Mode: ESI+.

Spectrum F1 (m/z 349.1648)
TALL, above 30% of base peak: [349.1636 [precursor]	331.1900	271.1327 [C17H19O3+ loss of C2H6O3]	243.1376 [C16H19O2+]	229.1225 [C15H17O2+]	271.1687 [C18H23O2+ loss of CH2O4]	257.1532 [C17H21O2+ loss of C2H4O4]	289.1432 [C17H21O4+ loss of C2H4O2]	303.1587 [C18H23O4+ loss of CH2O2]	317.1388 [C18H21O5+ loss of CH4O]	331.1533 [C19H23O5+ loss of H2O]	157.1011 [C12H13+]	211.1119 [C15H15O+]	187.1122 [C13H15O+]	225.1282 [C16H17O+]	109.0648 [C7H9O+]	161.0959 [C11H13O+]	215.1069 [C14H15O2+]	285.1485 [C18H21O3+ loss of CH2O2 + H2O]	147.0808 [C10H11O+]	299.1631	159.1166 [C12H15+]	171.1164 [C13H15+]	313.1792	197.1322 [C15H17+]	119.0856 [C9H11+]	159.0805 [C11H11O+]	135.0803 [C9H11O+]]
-> Ion formula C19H25O6+; adduct and structure open. (p = 1.00). It comes off at 7.8 min.

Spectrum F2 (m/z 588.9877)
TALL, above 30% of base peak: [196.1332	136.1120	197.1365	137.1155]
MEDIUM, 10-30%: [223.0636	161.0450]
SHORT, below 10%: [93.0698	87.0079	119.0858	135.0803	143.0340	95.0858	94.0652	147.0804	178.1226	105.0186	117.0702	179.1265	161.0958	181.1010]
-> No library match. No confident formula. Low-mass fragments fit 136.1120 C9H14N+, 93.0698 C7H9+, 87.0079 C3H3O3+. It comes off at 7.8 min.

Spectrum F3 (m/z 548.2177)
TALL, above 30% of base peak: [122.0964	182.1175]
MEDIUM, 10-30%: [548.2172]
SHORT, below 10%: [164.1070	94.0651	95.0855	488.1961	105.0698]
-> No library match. Ranked ion formulas (unconfirmed): C20H38NO16+, score 0.63; C24H40NO9P2+, score 0.26; C33H30N3O5+, score 0.08. Under C20H38NO16+: peaks explained: 488.1961 C18H34NO14+, 182.1175 C10H16NO2+, 164.1070 C10H14NO+, 122.0964 C8H12N+, 95.0855 C7H11+, 94.0651 C6H8N+. It comes off at 7.8 min.

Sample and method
Source given for the study: environmental samples
Mass spectrometer: Q Exactive
Preparation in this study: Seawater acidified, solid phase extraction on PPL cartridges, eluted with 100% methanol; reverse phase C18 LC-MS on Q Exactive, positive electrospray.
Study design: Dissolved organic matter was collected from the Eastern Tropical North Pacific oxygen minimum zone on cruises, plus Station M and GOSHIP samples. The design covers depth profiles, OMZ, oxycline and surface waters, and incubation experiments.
Extract: solid phase extraction (PPL), methanol
Method: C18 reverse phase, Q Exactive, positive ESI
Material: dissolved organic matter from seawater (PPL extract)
Title: Lab ETNP 2017 and 2018
Accession: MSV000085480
